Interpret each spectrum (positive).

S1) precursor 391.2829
95.083/10 [C7H11+];
119.083/9 [C9H11+];
145.102/13;
149.127/9;
319.235/9;
355.260/100 [C24H35O2+ loss of 2 H2O];
356.266/38;
373.275/35 [C24H37O3+ loss of H2O];
374.283/10;
391.277/32 [precursor]
Assignment: Ion C24H39O4+, likely [M+H]+ of C24H38O4; structure open. Observed at 341 s.

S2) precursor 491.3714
159.114/18 [C12H15+];
161.131/17 [C12H17+];
201.158/15;
231.174/16 [C16H23O+];
397.310/39 [C27H41O2+ loss of C3H10O3];
437.341/24 [C30H45O2+ loss of 3 H2O];
455.349/52 [C30H47O3+ loss of 2 H2O];
456.350/14;
473.359/100 [C30H49O4+ loss of H2O];
474.366/28
Assignment: Ion C30H51O5+, likely [M+H]+ of C30H50O5; structure open. Observed at 343 s.

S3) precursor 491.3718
119.085/19 [C9H11+];
159.114/20 [C12H15+];
161.131/22 [C12H17+];
231.176/18;
397.307/40 [C27H41O2+ loss of C3H10O3];
437.338/23 [C30H45O2+ loss of 3 H2O];
453.337/26;
455.352/52 [C30H47O3+ loss of 2 H2O];
471.342/19;
473.363/100 [C30H49O4+ loss of H2O]
Assignment: Ion C30H51O5+, likely [M+H]+ of C30H50O5; structure open. Observed at 344 s.

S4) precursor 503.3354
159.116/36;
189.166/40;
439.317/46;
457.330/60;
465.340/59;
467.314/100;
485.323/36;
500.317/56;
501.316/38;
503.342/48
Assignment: The ion is C30H47O6+. Observed at 345 s.

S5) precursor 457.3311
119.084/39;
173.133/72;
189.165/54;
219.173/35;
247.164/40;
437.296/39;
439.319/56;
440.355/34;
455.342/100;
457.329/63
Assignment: The ion is C29H45O4+. A better scan would help confirm this. Observed at 347 s.

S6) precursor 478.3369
120.081/6 [C8H10N+];
184.072/6;
206.100/4 [C8H16NO5+];
280.263/10 [C18H34NO+];
298.271/11 [C18H36NO2+];
316.285/35 [C18H38NO3+];
317.288/12;
460.323/11 [C24H46NO7+ loss of H2O];
476.332/16;
478.337/100 [precursor]
Assignment: A weak lead: HexCer 18:0;O2, C24H47NO8, [M+H]+. Observed at 348 s.

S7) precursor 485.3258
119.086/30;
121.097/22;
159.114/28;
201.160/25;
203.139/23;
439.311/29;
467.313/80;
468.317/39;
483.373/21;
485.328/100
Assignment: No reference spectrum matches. No confident formula. Precursor loses H2O to 467.313. Observed at 349 s.

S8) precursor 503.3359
107.084/25 [C8H11+];
133.101/33 [C10H13+];
173.131/25 [C13H17+];
187.147/24 [C14H19+];
421.308/64 [C29H41O2+ loss of CH6O4];
439.320/25 [C29H43O3+ loss of CH2O2 + H2O];
467.311/100 [C30H43O4+ loss of 2 H2O];
483.315/24;
485.320/70 [C30H45O5+ loss of H2O];
486.330/33
Assignment: Ion C30H47O6+, likely [M+H]+ of C30H46O6; structure open. Observed at 350 s.

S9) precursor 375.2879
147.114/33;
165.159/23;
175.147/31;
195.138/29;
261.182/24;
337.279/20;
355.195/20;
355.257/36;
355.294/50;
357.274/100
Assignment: Ion formula probably C24H39O3+. Much of the strong signal is not assigned to this ion. Observed at 351 s.

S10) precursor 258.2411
186.997/2;
210.219/4 [C14H28N+ loss of CH4O2];
212.236/2 [C14H30N+ loss of CH2O2];
216.125/3;
223.044/2;
228.230/21 [C14H30NO+ loss of CH2O];
240.230/15 [C15H30NO+ loss of H2O];
242.249/2;
243.832/2;
258.241/100 [precursor]
Assignment: Ion C15H32NO2+, likely [M+H]+ of C15H31NO2; structure open. Observed at 352 s.

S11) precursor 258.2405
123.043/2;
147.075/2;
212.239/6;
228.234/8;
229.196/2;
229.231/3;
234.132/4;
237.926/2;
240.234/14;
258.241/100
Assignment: Ion formula probably C15H32NO2+. Observed at 353 s.

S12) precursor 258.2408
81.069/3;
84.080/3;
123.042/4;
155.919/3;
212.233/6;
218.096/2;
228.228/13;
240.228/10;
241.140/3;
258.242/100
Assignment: Ion formula probably C15H32NO2+. Observed at 354 s.

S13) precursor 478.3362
145.102/14;
316.281/34 [C18H38NO3+];
337.251/19;
428.294/85 [C23H42NO6+ loss of CH6O2];
446.307/31 [C23H44NO7+ loss of CH4O];
449.254/17;
460.319/16 [C24H46NO7+ loss of H2O];
464.318/16 [C23H46NO8+ loss of CH2];
476.340/21;
478.335/100 [precursor]
Assignment: Ion C24H48NO8+, likely [M+H]+ of C24H47NO8; structure open. A better scan would help confirm this. Observed at 354 s.

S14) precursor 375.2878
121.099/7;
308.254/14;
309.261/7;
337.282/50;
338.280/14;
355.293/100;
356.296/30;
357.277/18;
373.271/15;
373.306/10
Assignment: Ion formula probably C24H39O3+. Much of the strong signal is not assigned to this ion. Observed at 355 s.

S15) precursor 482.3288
75.025/18 [C3H7S+];
209.129/16 [C16H17+];
319.239/14 [C24H31+];
337.250/29;
428.295/100 [C27H42NOS+ loss of 3 H2O];
429.299/29;
446.306/67 [C27H44NO2S+ loss of 2 H2O];
447.309/12;
464.319/29 [C27H46NO3S+ loss of H2O];
482.328/69 [precursor]
Assignment: [M+H]+ of C27H47NO4S; a weak lead is CSCCNC(=O)CCC(C)C1CCC2C3C(O)CC4CC(O)CCC4(C)C3CC(O)C12C or something close to it. Observed at 355 s.
Candidates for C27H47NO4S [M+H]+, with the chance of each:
- CSCCNC(=O)CCC(C)C1CCC2C3C(O)CC4CC(O)CCC4(C)C3CC(O)C12C, p=0.41
- CSCCNC(=O)CCC(C)C1CCC2C3C(O)C(O)C4CC(O)CCC4(C)C3CCC12C, p=0.12
- other, p=0.47

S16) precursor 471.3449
119.084/10 [C9H11+];
133.102/9 [C10H13+];
175.146/10 [C13H19+];
207.172/10 [C14H23O+];
219.172/10 [C15H23O+];
233.154/12;
435.326/16 [C30H43O2+ loss of 2 H2O];
453.335/50 [C30H45O3+ loss of H2O];
454.336/17;
471.345/100 [precursor]
Assignment: Ion C30H47O4+, likely [M+H]+ of C30H46O4; structure open. Observed at 357 s.

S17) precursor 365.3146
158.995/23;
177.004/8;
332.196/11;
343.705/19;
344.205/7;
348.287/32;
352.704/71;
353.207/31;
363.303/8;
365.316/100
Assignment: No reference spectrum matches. No confident formula. Precursor loses NH3 to 348.287. Observed at 358 s.

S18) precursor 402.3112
95.059/2 [C5H7N2+];
135.092/1 [C8H11N2+];
329.294/21 [C22H37N2+ loss of C2H3NO2];
330.295/6;
356.304/12 [C23H38N3+ loss of CH2O2];
357.303/2;
358.322/8 [C23H40N3+ loss of CO2];
359.323/2;
400.302/2;
402.309/100 [precursor]
Assignment: Ion C24H40N3O2+, likely [M+H]+ of C24H39N3O2; structure open. Observed at 358 s.

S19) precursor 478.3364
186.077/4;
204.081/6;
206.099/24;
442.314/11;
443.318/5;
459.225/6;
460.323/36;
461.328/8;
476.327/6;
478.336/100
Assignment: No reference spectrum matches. No confident formula. Precursor loses H2O to 460.323, 2 H2O to 442.314. Observed at 359 s.

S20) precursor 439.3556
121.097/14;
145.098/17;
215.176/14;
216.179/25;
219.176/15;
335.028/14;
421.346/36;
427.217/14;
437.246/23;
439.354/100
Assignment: Ion formula probably C30H47O2+. Observed at 359 s.

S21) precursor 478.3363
188.086/8;
204.089/12;
206.099/29 [C8H16NO5+];
298.272/6 [C18H36NO2+];
322.268/9;
442.317/14 [C24H44NO6+ loss of 2 H2O];
460.322/23 [C24H46NO7+ loss of H2O];
461.327/12;
476.362/7;
478.338/100 [precursor]
Assignment: Ion C24H48NO8+, likely [M+H]+ of C24H47NO8; structure open. A better scan would help confirm this. Observed at 360 s.

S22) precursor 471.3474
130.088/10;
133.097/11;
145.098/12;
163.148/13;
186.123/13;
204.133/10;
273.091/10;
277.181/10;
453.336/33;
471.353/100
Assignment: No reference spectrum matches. No confident formula. Precursor loses H2O to 453.336. By mass alone: 163.148 C12H19+. Observed at 360 s.

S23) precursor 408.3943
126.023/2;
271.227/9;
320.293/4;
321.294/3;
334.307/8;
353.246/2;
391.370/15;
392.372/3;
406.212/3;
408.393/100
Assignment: The ion is C25H50N3O+. Observed at 361 s.

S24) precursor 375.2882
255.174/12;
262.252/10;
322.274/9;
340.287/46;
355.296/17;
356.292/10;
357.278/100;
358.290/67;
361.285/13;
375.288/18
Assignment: Ion formula probably C24H39O3+. Observed at 361 s.

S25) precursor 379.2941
133.099/10 [C10H13+];
255.174/26;
305.293/71 [C20H37N2+ loss of C2H2O3];
306.297/12;
332.306/23;
334.319/21;
343.269/13 [C22H35N2O+ loss of 2 H2O];
361.283/100 [C22H37N2O2+ loss of H2O];
362.285/16;
363.302/12
Assignment: Ion formula probably C22H39N2O3+. Observed at 362 s.

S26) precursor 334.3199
121.076/3 [C7H9N2+];
135.088/2;
202.106/3;
305.293/21 [C20H37N2+ loss of CH3N];
306.297/6;
316.283/4;
317.293/16 [C21H37N2+ loss of NH3];
318.301/5;
332.257/2;
334.319/100 [precursor]
Assignment: Ion formula probably C21H40N3+. Observed at 363 s.

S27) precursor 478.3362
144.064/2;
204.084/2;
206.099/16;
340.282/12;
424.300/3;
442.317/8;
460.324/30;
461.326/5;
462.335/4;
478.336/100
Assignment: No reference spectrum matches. Tentative formulas, best first: C24H48NO8+ (84% of fragment height). Top candidate: [M+H]+ of C24H47NO8. If C24H48NO8+: main product ions: 460.324 C24H46NO7+, 442.317 C24H44NO6+, 340.282 C20H38NO3+, 206.099 C8H16NO5+, 204.084 C8H14NO5+, 144.064 C6H10NO3+. Precursor loses H2O to 460.324, 2 H2O to 442.317. Observed at 364 s.

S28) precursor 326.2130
81.070/64 [C6H9+];
95.085/27 [C7H11+];
109.100/36 [C8H13+];
121.100/26 [C9H13+];
122.026/100 [C3H8NO2S+];
135.115/36 [C10H15+];
137.132/38 [C10H17+];
149.131/66 [C11H17+];
205.192/54 [C15H25+];
326.211/34 [precursor]
Assignment: [M+H]+ of C18H31NO2S; best candidate, uncertain: S-farnesylcysteine, CC(C)=CCCC(C)=CCCC(C)=CCSCC(N)C(=O)O. Observed at 365 s.
Candidates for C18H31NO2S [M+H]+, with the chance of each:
- S-farnesylcysteine, CC(C)=CCCC(C)=CCCC(C)=CCSCC(N)C(=O)O, p=0.66
- CC(C)=CCCC(C)=CCCC(C)=CCNC(CS)C(=O)O, p=0.08
- other, p=0.26

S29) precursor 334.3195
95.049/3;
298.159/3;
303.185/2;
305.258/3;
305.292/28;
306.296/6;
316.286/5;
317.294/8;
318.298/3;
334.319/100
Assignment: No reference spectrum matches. Tentative formulas, best first: C21H40N3+ (37% of fragment height). Top candidate: [M+H]+ of C21H39N3. If C21H40N3+: main product ions: 317.294 C21H37N2+, 305.292 C20H37N2+. Precursor loses NH3 to 317.294. Observed at 365 s.

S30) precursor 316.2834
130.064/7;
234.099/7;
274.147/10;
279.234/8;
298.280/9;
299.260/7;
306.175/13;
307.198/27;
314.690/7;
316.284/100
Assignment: Ion formula probably C18H38NO3+. A better scan would help confirm this. Observed at 365 s.

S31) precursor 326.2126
81.070/98 [C6H9+];
95.085/38 [C7H11+];
109.101/48 [C8H13+];
121.100/44 [C9H13+];
122.025/100 [C3H8NO2S+];
149.131/82 [C11H17+];
205.192/58 [C15H25+];
311.204/36;
314.184/60;
326.212/48 [precursor]
Assignment: The ion is C18H32NO2S+. A better scan would help confirm this. Observed at 366 s.
Candidates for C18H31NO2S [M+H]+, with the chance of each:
- CC(C)=CCCC(C)=CCCC(C)=CCNC(CS)C(=O)O, p=0.25
- S-farnesylcysteine, CC(C)=CCCC(C)=CCCC(C)=CCSCC(N)C(=O)O, p=0.17
- CC(C)=CCCC(C)=CCCC(C)=CCSCCC(=O)NO, p=0.03
- other, p=0.55

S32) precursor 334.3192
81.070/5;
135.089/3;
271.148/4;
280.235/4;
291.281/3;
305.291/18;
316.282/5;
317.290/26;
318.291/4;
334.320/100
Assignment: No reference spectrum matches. Tentative formulas, best first: C21H40N3+ (51% of fragment height). Top candidate: [M+H]+ of C21H39N3. If C21H40N3+: fragment formulas: 317.290 C21H37N2+, 305.291 C20H37N2+, 135.089 C8H11N2+, 81.070 C6H9+. Precursor loses NH3 to 317.290. Observed at 366 s.

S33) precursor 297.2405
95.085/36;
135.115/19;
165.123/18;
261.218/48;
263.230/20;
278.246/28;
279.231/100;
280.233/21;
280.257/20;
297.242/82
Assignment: The ion is C18H33O3+. Observed at 371 s.

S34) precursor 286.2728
81.067/2 [C6H9+];
95.088/2;
115.089/2;
135.114/3 [C10H15+];
224.239/3;
238.253/6 [C16H32N+ loss of CH4O2];
250.258/4;
268.262/45 [C17H34NO+ loss of H2O];
269.261/9;
286.272/100 [precursor]
Assignment: Ion formula probably C17H36NO2+. Another ion of the same compound would help confirm this. Observed at 372 s.

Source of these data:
Organism: Mus musculus
Mass spectrometer: maXis
Preparation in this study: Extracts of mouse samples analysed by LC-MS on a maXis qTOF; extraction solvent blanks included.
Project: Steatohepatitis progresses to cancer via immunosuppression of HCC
